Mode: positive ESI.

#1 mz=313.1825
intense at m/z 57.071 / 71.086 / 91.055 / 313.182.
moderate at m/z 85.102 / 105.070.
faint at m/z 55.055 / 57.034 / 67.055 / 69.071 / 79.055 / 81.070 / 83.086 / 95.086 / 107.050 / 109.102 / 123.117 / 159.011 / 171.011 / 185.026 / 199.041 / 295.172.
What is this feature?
Composition C17H29O3S+; not identified further. Class: Benzene and substituted derivatives. This scan alone may not settle the call. RT 0.1 min.
Peak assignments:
  55.055 C4H7+
  57.034 C3H5O+
  57.071 C4H9+
  67.055 C5H7+
  69.071 C5H9+
  71.086 C5H11+
  81.070 C6H9+
  83.086 C6H11+
  85.102 C6H13+
  91.055 C7H7+
  95.086 C7H11+
  105.070 C8H9+
  107.050 C7H7O+
  109.102 C8H13+
  159.011 C6H7O3S+
  171.011 C7H7O3S+
  185.026 C8H9O3S+
  313.182 C17H29O3S+ precursor

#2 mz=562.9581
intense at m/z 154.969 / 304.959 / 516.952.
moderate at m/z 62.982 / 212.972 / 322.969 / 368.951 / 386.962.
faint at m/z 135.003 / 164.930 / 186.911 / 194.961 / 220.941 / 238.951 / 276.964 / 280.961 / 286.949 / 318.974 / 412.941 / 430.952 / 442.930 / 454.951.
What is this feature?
Reads as inorganic or metal-containing ion. RT 0.3 min.

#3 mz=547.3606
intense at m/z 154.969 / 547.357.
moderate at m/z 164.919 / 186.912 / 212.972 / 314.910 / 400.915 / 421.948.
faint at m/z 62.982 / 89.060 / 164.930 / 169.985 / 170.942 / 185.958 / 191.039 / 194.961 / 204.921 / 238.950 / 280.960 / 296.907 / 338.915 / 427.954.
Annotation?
Low-mass fragments fit 89.060 C4H9O2+. Formula: undetermined. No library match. RT 0.3 min.

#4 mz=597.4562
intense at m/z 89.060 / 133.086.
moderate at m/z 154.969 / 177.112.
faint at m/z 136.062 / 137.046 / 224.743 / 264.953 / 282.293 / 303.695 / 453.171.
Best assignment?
Likely formula C31H64O10 ([M+H]+, ion C31H65O10+). RT 0.5 min.
Ranked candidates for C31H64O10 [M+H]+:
  CCCCCCCCCCCCCOCCOCCOCCOCCOCCOCCOCCOCCOCCO: 0.15
  other: 0.85
Peak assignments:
  89.060 C4H9O2+

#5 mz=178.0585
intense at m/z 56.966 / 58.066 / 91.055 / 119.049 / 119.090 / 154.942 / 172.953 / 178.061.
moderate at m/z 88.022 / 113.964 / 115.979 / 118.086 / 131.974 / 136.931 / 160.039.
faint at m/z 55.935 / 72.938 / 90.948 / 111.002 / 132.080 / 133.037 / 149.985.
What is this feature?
Composition C6H9N3NaO2+; not identified further. This scan alone may not settle the call. RT 0.7 min.

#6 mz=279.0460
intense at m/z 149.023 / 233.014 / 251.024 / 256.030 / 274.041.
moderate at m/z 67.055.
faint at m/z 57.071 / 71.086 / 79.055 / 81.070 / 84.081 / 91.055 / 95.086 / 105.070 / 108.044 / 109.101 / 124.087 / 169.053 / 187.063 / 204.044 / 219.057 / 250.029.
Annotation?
Low-mass fragments fit 95.086 C7H11+, 91.055 C7H7+, 79.055 C6H7+, 67.055 C5H7+. Formula: undetermined. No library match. RT 0.9 min.

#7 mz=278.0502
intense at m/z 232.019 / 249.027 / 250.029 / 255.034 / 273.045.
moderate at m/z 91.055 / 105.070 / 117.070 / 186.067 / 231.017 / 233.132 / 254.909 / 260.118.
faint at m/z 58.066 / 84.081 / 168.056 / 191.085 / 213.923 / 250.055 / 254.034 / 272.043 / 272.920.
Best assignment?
Low-mass fragments fit 117.070 C9H9+, 105.070 C8H9+, 91.055 C7H7+. Commonly read as 91.055 (benzyl or tropylium), though other structures fit. Formula: undetermined. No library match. RT 0.9 min.

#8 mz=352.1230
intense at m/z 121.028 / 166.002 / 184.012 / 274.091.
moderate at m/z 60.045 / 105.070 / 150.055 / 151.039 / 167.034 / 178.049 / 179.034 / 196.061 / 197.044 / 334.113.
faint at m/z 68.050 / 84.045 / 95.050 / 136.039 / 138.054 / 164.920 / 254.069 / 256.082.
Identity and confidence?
Likely formula C13H21NO10 ([M+H]+, ion C13H22NO10+). RT 1.2 min.

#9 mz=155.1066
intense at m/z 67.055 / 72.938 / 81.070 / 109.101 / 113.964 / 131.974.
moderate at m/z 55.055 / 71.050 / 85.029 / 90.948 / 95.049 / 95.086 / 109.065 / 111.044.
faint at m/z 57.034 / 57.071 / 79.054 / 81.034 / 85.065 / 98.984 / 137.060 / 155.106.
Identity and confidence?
Likely formula C9H14O2 ([M+H]+, ion C9H15O2+). RT 1.3 min.
Peak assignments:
  55.055 C4H7+
  57.034 C3H5O+ (loss of C6H10O)
  57.071 C4H9+ (loss of C5H6O2)
  67.055 C5H7+ (loss of C4H8O2)
  71.050 C4H7O+ (loss of C5H8O)
  79.054 C6H7+ (loss of C3H8O2)
  81.034 C5H5O+ (loss of C4H10O)
  81.070 C6H9+ (loss of C3H6O2)
  85.029 C4H5O2+ (loss of C5H10)
  85.065 C5H9O+ (loss of C4H6O)
  95.049 C6H7O+ (loss of C3H8O)
  95.086 C7H11+ (loss of C2H4O2)
  109.065 C7H9O+ (loss of C2H6O)
  109.101 C8H13+ (loss of CH2O2)
  111.044 C6H7O2+ (loss of C3H8)
  155.106 C9H15O2+ precursor

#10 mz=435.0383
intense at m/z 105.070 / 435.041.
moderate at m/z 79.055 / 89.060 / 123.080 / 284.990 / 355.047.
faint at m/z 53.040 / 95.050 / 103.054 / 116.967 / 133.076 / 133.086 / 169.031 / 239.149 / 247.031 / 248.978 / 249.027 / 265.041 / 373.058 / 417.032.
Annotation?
Low-mass fragments fit 105.070 C8H9+, 103.054 C8H7+, 95.050 C6H7O+, 89.060 C4H9O2+, 79.055 C6H7+. Commonly read as 89.060 (polyethylene glycol unit), though other structures fit. Formula: undetermined. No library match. RT 1.7 min.

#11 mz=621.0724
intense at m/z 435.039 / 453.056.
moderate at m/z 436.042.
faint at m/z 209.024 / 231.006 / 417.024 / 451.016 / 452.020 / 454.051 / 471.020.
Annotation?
Candidate ion formulas, none certain: C18H27N2O18P2+ (100% of fragment height). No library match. RT 1.7 min.

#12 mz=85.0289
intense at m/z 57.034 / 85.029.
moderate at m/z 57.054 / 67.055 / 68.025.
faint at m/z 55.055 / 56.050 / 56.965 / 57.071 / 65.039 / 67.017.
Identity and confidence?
Neutral losses: CO to 57.034. Low-mass fragments fit 57.034 C3H5O+. Formula: undetermined. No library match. RT 1.7 min.

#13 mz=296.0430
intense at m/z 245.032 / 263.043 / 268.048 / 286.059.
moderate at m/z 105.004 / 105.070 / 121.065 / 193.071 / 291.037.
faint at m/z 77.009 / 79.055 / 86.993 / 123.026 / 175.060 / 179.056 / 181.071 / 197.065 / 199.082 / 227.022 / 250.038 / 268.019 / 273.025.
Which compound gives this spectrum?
Neutral losses: CO to 268.048. Low-mass fragments fit 121.065 C8H9O+, 105.070 C8H9+. Formula: undetermined. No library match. RT 1.7 min.

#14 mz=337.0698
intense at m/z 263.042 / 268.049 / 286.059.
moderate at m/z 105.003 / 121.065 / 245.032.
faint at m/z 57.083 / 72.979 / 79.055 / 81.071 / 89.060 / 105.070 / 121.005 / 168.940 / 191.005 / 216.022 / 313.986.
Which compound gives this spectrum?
Low-mass fragments fit 121.065 C8H9O+, 105.070 C8H9+, 89.060 C4H9O2+, 79.055 C6H7+. Formula: undetermined. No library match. RT 1.7 min.

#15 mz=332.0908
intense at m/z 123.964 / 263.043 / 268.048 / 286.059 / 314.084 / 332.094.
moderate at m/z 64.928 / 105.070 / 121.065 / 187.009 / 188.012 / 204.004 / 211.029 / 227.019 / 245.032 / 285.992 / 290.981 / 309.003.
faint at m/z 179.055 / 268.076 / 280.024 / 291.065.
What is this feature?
Low-mass fragments fit 121.065 C8H9O+, 105.070 C8H9+. Formula: undetermined. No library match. RT 1.8 min.

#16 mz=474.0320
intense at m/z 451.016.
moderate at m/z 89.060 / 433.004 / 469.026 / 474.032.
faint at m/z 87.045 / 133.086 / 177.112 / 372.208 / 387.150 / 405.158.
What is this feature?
Low-mass fragments fit 89.060 C4H9O2+. Formula: undetermined. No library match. RT 2.4 min.

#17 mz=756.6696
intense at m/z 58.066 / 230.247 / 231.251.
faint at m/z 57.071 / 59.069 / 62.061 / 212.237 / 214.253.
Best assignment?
Best ion formula, uncertain: C45H90NO7+. RT 2.8 min.
Peak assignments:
  230.247 C14H32NO+

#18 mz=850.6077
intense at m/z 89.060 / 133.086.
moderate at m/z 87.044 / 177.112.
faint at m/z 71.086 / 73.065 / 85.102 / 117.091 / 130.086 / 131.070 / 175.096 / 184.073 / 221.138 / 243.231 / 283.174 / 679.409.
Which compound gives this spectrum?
[M+NH4]+ of C41H84O16; a weak lead is CCCCCCCCCCCOCCOCCOCCOCCOCCOCCOCCOCCOCCOCCOCCOCCOCCOCCOCCO or something close to it. Class: Organooxygen compounds. RT 2.9 min.
Ranked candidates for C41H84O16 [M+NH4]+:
  CCCCCCCCCCCOCCOCCOCCOCCOCCOCCOCCOCCOCCOCCOCCOCCOCCOCCOCCO: 0.40
  other: 0.60
Peak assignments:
  71.086 C5H11+
  73.065 C4H9O+
  85.102 C6H13+
  87.044 C4H7O2+
  89.060 C4H9O2+
  117.091 C6H13O2+
  131.070 C6H11O3+
  221.138 C10H21O5+

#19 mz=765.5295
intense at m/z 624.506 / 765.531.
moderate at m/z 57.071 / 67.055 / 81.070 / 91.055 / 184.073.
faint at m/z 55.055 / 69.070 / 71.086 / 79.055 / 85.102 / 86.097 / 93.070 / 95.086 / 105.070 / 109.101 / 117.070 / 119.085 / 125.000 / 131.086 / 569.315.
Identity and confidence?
Low-mass fragments fit 131.086 C10H11+, 119.085 C9H11+, 117.070 C9H9+, 109.101 C8H13+, 105.070 C8H9+, 95.086 C7H11+, 93.070 C7H9+, 91.055 C7H7+, 86.097 C5H12N+, 85.102 C6H13+, 81.070 C6H9+, 79.055 C6H7+, 71.086 C5H11+, 69.070 C5H9+, 67.055 C5H7+, 57.071 C4H9+, 55.055 C4H7+. Commonly read as 91.055 (benzyl or tropylium), though other structures fit. Formula: undetermined. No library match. RT 3.3 min.

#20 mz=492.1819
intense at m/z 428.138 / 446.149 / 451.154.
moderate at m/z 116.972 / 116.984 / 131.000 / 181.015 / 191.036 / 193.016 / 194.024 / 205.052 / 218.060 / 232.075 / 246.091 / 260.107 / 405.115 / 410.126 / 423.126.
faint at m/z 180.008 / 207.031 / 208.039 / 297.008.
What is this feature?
Formula: undetermined. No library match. RT 5.9 min.

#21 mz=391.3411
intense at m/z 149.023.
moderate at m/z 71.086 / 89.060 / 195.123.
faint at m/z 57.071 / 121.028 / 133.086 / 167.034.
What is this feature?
Likely formula C22H46O5 ([M+H]+, ion C22H47O5+). RT 6.3 min.

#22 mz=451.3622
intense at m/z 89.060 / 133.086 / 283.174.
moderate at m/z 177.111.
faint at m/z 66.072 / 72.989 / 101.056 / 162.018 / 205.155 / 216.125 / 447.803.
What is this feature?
Likely formula C24H50O7 ([M+H]+, ion C24H51O7+). Class: Organooxygen compounds. This scan alone may not settle the call. RT 6.8 min.
Ranked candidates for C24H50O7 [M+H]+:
  Hexaethylene glycol monododecyl ether, CCCCCCCCCCCCOCCOCCOCCOCCOCCOCCO: 0.23
  CCCCCCCCCCC(C)OCCOCCOCCOCCOCCOCCO (in silico): 0.05
  other: 0.72

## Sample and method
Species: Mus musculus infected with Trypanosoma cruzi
Instrument: q-exactive plus
Sample metadata: material: left ventricle, inner wall; health: chronic Chagas disease; treatment: Trypanosoma cruzi infection
Dataset: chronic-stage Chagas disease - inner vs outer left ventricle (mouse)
